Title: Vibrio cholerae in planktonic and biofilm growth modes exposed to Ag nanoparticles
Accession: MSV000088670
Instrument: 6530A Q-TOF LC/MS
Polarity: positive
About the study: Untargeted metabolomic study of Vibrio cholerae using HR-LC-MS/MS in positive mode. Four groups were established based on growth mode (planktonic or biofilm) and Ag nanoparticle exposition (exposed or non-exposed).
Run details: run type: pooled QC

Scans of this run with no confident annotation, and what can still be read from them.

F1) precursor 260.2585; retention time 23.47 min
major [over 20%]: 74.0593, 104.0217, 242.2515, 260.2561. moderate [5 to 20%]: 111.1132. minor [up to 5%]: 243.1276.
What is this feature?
Likely formula C15H33NO2 ([M+H]+, ion C15H34NO2+).
Ranked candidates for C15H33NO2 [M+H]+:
- CCCCCCCCCCCCCN(O)CCO (7%)
- 2-amino-3-dodecoxypropan-1-ol, CCCCCCCCCCCCOCC(N)CO (3%)
- other (90%)
Assigned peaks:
- 260.2561: C15H34NO2+ precursor
- 74.0593: C3H8NO+

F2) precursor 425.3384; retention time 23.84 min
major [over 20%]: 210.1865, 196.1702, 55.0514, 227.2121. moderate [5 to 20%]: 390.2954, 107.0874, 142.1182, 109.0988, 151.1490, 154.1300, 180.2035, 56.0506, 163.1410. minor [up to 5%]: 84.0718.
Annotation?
Ion formula probably C24H45N2O4+. A better scan would help confirm this.

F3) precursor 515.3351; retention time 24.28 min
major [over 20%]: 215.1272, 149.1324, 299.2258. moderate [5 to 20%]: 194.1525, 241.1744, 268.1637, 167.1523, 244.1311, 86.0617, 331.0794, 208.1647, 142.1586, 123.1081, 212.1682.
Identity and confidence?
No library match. No confident formula. Small ions: 149.1324 C11H17+, 142.1586 C9H20N+.
